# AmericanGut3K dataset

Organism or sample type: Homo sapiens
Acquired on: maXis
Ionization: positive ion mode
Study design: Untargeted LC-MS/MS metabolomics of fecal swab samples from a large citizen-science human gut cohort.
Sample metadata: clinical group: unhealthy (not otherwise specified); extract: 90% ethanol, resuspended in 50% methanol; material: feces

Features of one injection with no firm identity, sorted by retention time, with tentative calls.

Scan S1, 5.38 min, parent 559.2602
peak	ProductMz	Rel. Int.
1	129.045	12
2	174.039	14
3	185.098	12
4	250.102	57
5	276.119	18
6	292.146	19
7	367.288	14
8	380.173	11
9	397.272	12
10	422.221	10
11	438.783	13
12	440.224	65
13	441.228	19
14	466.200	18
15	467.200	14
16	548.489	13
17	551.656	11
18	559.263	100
No confident formula. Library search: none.

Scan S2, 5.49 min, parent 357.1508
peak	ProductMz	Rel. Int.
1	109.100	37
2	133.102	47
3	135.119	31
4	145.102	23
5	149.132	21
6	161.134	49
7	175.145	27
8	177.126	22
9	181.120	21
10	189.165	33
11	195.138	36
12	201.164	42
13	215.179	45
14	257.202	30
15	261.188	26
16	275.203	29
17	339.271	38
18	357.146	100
Small ions: 149.132 C11H17+. No confident formula. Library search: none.

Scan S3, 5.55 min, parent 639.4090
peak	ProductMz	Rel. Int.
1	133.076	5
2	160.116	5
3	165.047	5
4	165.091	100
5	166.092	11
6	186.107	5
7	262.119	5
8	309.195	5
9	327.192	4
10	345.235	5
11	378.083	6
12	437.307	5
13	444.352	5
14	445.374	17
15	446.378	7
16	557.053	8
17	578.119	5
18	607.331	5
Tentative composition C35H59O10+. A better scan would help confirm this. Confidence 0.72.
Annotated peaks: m/z 165.091 C10H13O2+

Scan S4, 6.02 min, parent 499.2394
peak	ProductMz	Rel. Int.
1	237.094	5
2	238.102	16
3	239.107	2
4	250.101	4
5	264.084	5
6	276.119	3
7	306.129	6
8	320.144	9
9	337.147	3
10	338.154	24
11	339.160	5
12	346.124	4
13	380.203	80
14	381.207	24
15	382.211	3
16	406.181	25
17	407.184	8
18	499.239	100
Ion formula C31H32FN2O3+; adduct and structure open.

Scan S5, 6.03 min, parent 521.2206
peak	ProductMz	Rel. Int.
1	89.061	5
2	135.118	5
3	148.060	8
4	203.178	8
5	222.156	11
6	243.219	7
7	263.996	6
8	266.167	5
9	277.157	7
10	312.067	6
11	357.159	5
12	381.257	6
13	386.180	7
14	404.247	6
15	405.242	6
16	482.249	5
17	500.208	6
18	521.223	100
Tentative composition C31H31FN2NaO3+. Another ion of the same compound would help confirm this.

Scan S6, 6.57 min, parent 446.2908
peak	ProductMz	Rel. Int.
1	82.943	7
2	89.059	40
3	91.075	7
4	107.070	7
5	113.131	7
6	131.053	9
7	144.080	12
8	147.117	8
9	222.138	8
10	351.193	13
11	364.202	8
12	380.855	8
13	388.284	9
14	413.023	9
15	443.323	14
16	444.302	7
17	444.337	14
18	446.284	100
Small ions: 147.117 C11H15+, 107.070 C4H11O3+, 91.075 C4H11O2+, 89.059 C4H9O2+. Commonly read as 89.059 (polyethylene glycol unit), though other structures fit. No confident formula. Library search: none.

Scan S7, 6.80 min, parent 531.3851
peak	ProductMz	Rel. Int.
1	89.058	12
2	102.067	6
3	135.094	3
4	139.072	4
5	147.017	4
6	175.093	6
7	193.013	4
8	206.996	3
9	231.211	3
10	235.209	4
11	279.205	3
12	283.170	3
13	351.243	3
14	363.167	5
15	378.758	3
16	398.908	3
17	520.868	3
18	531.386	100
Tentative composition C27H56NaO8+. Another ion of the same compound would help confirm this.

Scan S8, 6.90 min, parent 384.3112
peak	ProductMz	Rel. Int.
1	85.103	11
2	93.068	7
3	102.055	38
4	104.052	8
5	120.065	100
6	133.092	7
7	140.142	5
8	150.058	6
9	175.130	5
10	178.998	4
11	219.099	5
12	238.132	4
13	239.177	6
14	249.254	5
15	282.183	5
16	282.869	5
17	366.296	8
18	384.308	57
Small ions: 120.065 C4H10NO3+, 102.055 C4H8NO2+. Ranked ion formulas (unconfirmed): C22H42NO4+ 0.44. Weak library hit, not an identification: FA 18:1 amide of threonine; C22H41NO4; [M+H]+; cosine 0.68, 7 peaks.

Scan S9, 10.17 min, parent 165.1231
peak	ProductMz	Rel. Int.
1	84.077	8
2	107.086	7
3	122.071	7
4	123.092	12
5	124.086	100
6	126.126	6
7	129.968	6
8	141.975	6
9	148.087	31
No confident formula. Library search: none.
